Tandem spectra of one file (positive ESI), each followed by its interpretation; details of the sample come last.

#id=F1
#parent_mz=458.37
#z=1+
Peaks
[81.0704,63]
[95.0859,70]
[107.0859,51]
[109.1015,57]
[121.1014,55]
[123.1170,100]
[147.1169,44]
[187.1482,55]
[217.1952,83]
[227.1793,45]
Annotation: Likely formula C30H48O3 ([M+H]+, ion C30H49O3+). The selected precursor is its M+1 isotope peak. (p = 0.73). Retention time: 5.7 min.

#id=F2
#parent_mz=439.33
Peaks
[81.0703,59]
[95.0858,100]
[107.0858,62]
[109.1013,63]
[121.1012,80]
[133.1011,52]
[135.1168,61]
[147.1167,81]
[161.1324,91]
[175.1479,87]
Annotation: Fragments with one fitting formula: 161.1324 C12H17+, 109.1013 C8H13+, 107.0858 C8H11+, 95.0858 C7H11+, 81.0703 C6H9+. Retention time: 5.7 min.

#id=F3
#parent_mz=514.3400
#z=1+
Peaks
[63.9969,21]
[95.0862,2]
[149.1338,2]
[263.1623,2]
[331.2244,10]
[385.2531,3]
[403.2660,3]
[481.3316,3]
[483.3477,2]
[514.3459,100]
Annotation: Fragments with one fitting formula: 95.0862 C7H11+. Retention time: 5.9 min.

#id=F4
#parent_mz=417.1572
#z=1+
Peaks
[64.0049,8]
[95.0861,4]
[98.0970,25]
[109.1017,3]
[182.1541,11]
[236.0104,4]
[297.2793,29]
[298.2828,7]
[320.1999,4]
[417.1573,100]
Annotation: Fragments with one fitting formula: 109.1017 C8H13+, 98.0970 C6H12N+, 95.0861 C7H11+. Retention time: 6.1 min.

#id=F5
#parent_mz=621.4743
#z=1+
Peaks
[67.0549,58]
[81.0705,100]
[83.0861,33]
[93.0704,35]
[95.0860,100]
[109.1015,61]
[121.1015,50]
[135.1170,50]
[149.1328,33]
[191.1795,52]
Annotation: Fragments with one fitting formula: 109.1015 C8H13+, 95.0860 C7H11+, 93.0704 C7H9+, 83.0861 C6H11+, 81.0705 C6H9+, 67.0549 C5H7+. Retention time: 7.1 min.

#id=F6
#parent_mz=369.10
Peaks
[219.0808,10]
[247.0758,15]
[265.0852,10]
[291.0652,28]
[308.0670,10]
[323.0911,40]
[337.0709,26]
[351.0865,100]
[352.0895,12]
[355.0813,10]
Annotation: Not annotated. Retention time: 7.5 min.

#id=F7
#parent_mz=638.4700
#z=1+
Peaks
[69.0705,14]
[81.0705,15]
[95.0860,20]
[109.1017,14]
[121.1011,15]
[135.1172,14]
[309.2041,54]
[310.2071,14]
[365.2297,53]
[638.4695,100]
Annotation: Fragments with one fitting formula: 109.1017 C8H13+, 95.0860 C7H11+, 81.0705 C6H9+, 69.0705 C5H9+. Retention time: 7.6 min.

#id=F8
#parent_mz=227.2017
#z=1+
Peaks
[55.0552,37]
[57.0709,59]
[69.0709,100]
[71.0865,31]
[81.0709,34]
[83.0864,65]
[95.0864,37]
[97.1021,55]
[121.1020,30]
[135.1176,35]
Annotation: Unknown. Retention time: 7.6 min.

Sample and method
Organism: Euphorbiaceae
MS platform: Q-Exactive Plus
Preparation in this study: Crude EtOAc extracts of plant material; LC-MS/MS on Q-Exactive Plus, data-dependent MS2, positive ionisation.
Material: plant crude extract
Method: Q-Exactive Plus, ddMS2, positive mode
Extract: ethyl acetate
Setting: New Caledonia
Study: New Caledonian Euphorbiaceae part2
